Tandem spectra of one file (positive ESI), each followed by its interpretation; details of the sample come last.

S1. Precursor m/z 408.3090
[100.076,175] "C5H10NO+",
[107.086,182] "C8H11+",
[159.117,278] "C12H15+",
[161.134,204],
[171.117,184] "C13H15+",
[173.133,210],
[185.095,160] "C13H13O+",
[185.136,281],
[199.148,647] "C15H19+",
[209.130,471] "C16H17+",
[211.148,309] "C16H19+",
[213.165,585],
[225.161,255],
[227.146,763],
[229.158,162],
[295.205,188] "C21H27O+",
[295.239,176] "C22H31+",
[319.238,512] "C24H31+ (H11NO4 lost)",
[337.252,999] "C24H33O+ (H9NO3 lost)",
[338.255,277],
[354.276,959] "C24H36NO+ (3 H2O lost)",
[355.275,180]
Assignment: Ion C24H42NO4+, likely [M+H]+ of C24H41NO4; structure open. Class: Steroids and steroid derivatives. Eluted at 4.6 min.
Ranked candidates for C24H41NO4 [M+H]+: CC(CCC(N)=O)C1CCC2C3C(O)CC4CC(O)CCC4(C)C3CC(O)C12C, p=0.45; CC(CCC(=O)O)C1CCC2C3C(O)CC4CC(N)CCC4(C)C3CC(O)C12C, p=0.05; none of these, p=0.50

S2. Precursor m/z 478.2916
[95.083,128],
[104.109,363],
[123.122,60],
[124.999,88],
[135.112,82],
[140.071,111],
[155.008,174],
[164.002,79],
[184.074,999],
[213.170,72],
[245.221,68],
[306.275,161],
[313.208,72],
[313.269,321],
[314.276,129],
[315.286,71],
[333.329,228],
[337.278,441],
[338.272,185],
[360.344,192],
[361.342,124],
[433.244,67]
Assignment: Ion formula C23H45NO7P+; adduct and structure open. This scan alone may not settle the call. Eluted at 5.8 min.

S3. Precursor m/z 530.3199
[104.106,641] "C5H14NO+",
[105.108,66],
[112.049,149],
[113.050,83],
[119.087,66],
[121.105,82],
[145.093,94],
[146.980,334] "C2H5NaO4P+",
[164.995,66],
[184.072,386],
[190.921,76],
[216.979,76],
[313.279,158],
[325.269,174] "C18H38NaO3+",
[397.335,69],
[449.190,103],
[459.257,81],
[467.214,139],
[468.209,88],
[471.249,999] "C22H41NaO7P+ (C3H9N lost)",
[472.247,293],
[483.234,92]
Assignment: Likely the lipid LPC 17:1 (C25H50NO7P, [M+Na]+). Eluted at 5.9 min.

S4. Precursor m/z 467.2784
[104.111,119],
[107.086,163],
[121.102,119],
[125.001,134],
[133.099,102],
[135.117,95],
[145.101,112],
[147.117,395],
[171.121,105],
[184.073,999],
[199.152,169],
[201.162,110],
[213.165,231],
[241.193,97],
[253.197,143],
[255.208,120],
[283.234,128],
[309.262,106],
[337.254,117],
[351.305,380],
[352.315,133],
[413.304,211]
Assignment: Low-mass fragments fit 147.117 C11H15+, 145.101 C11H13+, 135.117 C10H15+, 121.102 C9H13+, 107.086 C8H11+. Eluted at 5.2 min.

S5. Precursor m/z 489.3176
[184.075,42],
[413.303,66],
[414.303,31],
[427.316,687] "C26H44NaO3+ (CH2O3 lost)",
[428.270,51],
[428.320,213],
[429.305,44],
[443.311,130] "C26H44NaO4+ (CH2O2 lost)",
[444.286,29],
[444.328,42],
[445.319,127],
[446.340,24],
[459.277,24],
[469.277,22],
[471.308,944] "C27H44NaO5+ (H2O lost)",
[472.215,24],
[472.308,349],
[473.306,50],
[477.298,26],
[487.266,21],
[489.317,999] "C27H46NaO6+ (precursor)"
Assignment: Ion C27H46NaO6+, likely [M+Na]+ of C27H46O6; structure open. Class: Steroids and steroid derivatives. This scan alone may not settle the call. Eluted at 5.2 min.

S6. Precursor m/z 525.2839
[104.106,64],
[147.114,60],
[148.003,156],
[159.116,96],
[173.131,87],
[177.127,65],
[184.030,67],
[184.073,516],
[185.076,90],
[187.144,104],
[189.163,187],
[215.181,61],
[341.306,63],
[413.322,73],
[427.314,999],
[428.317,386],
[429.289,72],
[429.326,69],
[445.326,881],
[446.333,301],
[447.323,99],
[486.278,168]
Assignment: Precursor loses SO3 to 445.326. Low-mass fragments fit 104.106 C5H14NO+. Eluted at 5.2 min.

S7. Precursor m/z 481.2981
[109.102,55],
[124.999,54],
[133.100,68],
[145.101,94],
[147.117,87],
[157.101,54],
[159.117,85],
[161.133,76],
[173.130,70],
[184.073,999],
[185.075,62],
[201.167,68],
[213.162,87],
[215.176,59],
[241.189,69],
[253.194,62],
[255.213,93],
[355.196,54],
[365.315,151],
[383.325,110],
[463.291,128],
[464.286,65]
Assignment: Low-mass fragments fit 161.133 C12H17+, 159.117 C12H15+, 157.101 C12H13+, 147.117 C11H15+, 145.101 C11H13+, 109.102 C8H13+. Eluted at 5.5 min.

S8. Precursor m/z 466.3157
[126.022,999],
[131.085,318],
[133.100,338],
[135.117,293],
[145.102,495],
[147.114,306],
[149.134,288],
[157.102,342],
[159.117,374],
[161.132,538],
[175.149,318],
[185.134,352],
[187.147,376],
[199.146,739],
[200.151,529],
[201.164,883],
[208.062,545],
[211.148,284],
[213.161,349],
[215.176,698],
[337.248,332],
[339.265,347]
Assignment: Ion formula C26H44NO6+; adduct and structure open. This scan alone may not settle the call. Eluted at 4.6 min.

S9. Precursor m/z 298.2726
[95.082,126],
[97.065,114] "C6H9O+",
[98.980,54],
[105.072,48],
[108.084,88],
[109.098,62],
[119.086,93] "C9H11+",
[121.054,52],
[121.101,65] "C9H13+",
[122.106,62],
[123.107,56],
[135.117,67] "C10H15+",
[143.088,50],
[216.972,54],
[217.071,56],
[229.157,60],
[250.245,202],
[260.234,63],
[262.252,518] "C18H32N+ (2 H2O lost)",
[263.260,102],
[280.262,999] "C18H34NO+ (H2O lost)",
[281.259,243]
Assignment: Ion C18H36NO2+, likely [M+H]+ of C18H35NO2; structure open. Eluted at 5.1 min.

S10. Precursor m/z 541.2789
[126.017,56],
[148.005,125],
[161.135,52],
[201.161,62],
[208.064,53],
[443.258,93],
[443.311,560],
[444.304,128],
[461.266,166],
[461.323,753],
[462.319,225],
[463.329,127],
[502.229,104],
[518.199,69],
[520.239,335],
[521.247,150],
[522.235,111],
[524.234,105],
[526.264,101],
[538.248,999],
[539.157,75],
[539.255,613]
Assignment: Ion formula probably C26H46NaO8S+. Some main peaks are unassigned, so the spectrum may be mixed. Eluted at 4.6 min.

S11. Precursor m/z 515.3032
[133.101,135] "C10H13+",
[145.102,281],
[147.115,148],
[159.115,222] "C12H15+",
[173.134,140] "C10H21S+",
[185.135,147] "C11H21S+",
[199.149,214] "C15H19+",
[201.163,157] "C15H21+",
[213.164,395] "C16H21+",
[215.177,280] "C16H23+",
[227.143,182] "C16H19O+",
[227.179,245] "C17H23+",
[253.197,175] "C16H29S+",
[255.208,222] "C19H27+",
[319.239,201] "C24H31+",
[337.246,320],
[381.315,961] "C24H45OS+",
[382.319,232],
[399.324,999],
[400.330,370],
[462.267,352],
[464.282,229]
Assignment: Ion formula C27H47O7S+; adduct and structure open. Class: Steroids and steroid derivatives. Eluted at 4.9 min.

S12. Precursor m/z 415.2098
[107.085,180] "C8H11+",
[115.054,37],
[118.083,41],
[119.085,999] "C9H11+",
[120.054,41],
[120.085,86],
[133.065,63] "C9H9O+",
[133.103,48],
[135.075,117],
[136.069,54],
[145.089,35],
[161.131,73] "C12H17+",
[177.155,31],
[185.132,32],
[187.144,48],
[189.160,31],
[213.165,49] "C16H21+",
[219.180,37],
[235.144,32],
[255.209,57] "C19H27+",
[289.203,43],
[397.312,64]
Assignment: Ion formula probably C24H31O6+. Eluted at 5.4 min.
Ranked candidates for C24H30O6 [M+H]+: CCc1ccc(C2OC3COC(c4ccc(CC)cc4)OC3C(C(O)CO)O2)cc1, p=0.07; Dimethyldibenzylidene sorbitol, Cc1ccc(C2OC3COC(c4ccc(C)c(C)c4)OC3C(C(O)CO)O2)cc1C, p=0.04; none of these, p=0.89

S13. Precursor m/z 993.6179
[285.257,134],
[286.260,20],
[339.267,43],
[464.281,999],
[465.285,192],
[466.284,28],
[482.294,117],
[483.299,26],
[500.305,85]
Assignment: Ion formula probably C54H89O16+. Another ion of the same compound would help confirm this. Eluted at 4.8 min.

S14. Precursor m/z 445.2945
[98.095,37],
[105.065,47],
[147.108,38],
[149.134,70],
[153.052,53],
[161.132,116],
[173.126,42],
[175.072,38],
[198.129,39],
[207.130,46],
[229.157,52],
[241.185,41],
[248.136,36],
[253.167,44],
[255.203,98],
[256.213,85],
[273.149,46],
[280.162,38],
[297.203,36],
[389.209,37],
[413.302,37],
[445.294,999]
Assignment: Ion formula probably C27H41O5+. This scan alone may not settle the call. Eluted at 5.3 min.

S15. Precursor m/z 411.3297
[112.087,145] "C5H10N3+",
[112.112,93] "C7H14N+",
[113.062,91],
[114.103,113],
[116.070,470] "C5H10NO2+",
[121.102,94] "C9H13+",
[131.083,92],
[135.116,178] "C10H15+",
[141.062,80],
[145.106,82],
[157.102,88],
[158.090,723],
[159.099,114],
[175.123,525] "C11H15N2+",
[199.145,86] "C10H19N2O2+",
[213.156,109],
[322.306,197],
[324.319,150],
[352.276,257],
[353.278,129] "C20H37N2O3+ (C2H6N2 lost)",
[394.307,211] "C22H40N3O3+ (NH3 lost)",
[411.334,999] "C22H43N4O3+ (precursor)"
Assignment: Ion C22H43N4O3+, likely [M+H]+ of C22H42N4O3; structure open. Class: Carboxylic acids and derivatives. Eluted at 5.3 min.

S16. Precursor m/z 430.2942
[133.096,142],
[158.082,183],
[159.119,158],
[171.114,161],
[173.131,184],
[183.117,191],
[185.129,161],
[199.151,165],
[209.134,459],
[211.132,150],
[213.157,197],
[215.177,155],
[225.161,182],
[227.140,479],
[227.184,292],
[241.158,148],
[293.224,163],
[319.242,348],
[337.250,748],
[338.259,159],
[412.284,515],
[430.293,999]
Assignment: [M+H-2H2O]+ of C26H43NO6, probably glycocholic acid, CC(CCC(=O)NCC(=O)O)C1CCC2C3C(O)CC4CC(O)CCC4(C)C3CC(O)C12C. Eluted at 4.6 min.

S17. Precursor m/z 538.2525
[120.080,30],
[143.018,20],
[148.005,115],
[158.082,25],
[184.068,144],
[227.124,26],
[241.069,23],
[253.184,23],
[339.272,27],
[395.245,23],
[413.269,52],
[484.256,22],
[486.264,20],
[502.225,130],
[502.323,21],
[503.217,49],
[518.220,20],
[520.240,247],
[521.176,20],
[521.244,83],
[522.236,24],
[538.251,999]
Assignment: Precursor loses H2O to 520.240, H2O + NH3 to 503.217. Eluted at 4.8 min.

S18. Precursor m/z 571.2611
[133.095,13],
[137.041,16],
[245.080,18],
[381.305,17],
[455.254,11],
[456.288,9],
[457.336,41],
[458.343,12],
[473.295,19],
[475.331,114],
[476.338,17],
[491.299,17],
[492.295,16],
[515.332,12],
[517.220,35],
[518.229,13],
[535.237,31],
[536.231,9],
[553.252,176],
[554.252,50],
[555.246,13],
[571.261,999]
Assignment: Precursor loses H2O to 553.252, 2 H2O to 535.237. Eluted at 4.9 min.

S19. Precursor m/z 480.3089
[104.103,145],
[107.088,70],
[109.100,66] "C8H13+",
[121.101,62] "C9H13+",
[126.025,66],
[135.117,71] "C10H15+",
[145.103,68],
[147.118,56],
[159.118,85],
[175.151,63],
[184.072,999] "C5H15NO4P+",
[201.158,70],
[215.184,78],
[229.192,68],
[243.182,58],
[253.191,156] "C12H30O3P+",
[257.227,105] "C19H29+",
[281.229,105],
[363.299,60] "C20H44O3P+",
[365.317,112] "C20H46O3P+",
[381.299,61] "C23H41O4+ (H6NO3P lost)",
[383.326,65]
Assignment: A weak lead: LPC 15:1, C23H46NO7P, [M+H]+. Eluted at 5.3 min.

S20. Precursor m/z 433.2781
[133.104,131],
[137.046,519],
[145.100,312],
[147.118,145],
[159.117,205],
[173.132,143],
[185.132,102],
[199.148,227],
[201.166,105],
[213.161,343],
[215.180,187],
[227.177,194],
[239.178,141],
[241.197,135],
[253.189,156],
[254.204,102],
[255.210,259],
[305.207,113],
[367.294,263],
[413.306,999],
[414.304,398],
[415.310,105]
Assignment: Low-mass fragments fit 173.132 C13H17+, 159.117 C12H15+. Eluted at 5.2 min.

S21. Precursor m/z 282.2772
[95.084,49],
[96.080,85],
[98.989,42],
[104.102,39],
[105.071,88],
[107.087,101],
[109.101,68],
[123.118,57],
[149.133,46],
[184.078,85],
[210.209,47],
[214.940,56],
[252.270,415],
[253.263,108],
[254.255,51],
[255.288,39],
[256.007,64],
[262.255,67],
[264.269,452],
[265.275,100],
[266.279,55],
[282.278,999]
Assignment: Ion formula C18H36NO+; adduct and structure open. Eluted at 5.4 min.

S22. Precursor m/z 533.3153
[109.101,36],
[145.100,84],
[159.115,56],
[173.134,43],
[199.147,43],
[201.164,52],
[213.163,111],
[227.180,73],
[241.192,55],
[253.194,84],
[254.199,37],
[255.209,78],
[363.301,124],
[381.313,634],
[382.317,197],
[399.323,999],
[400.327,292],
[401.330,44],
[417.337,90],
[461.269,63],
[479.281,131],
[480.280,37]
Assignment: Ion formula C27H49O8S+; adduct and structure open. This scan alone may not settle the call. Some main peaks are unassigned, so the spectrum may be mixed. Eluted at 4.9 min.

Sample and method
Source given for the study: animalia
Mass spectrometer: maXis
Preparation in this study: Bile extracts, positive mode LC-MS/MS on a Bruker maXis instrument.
Sample: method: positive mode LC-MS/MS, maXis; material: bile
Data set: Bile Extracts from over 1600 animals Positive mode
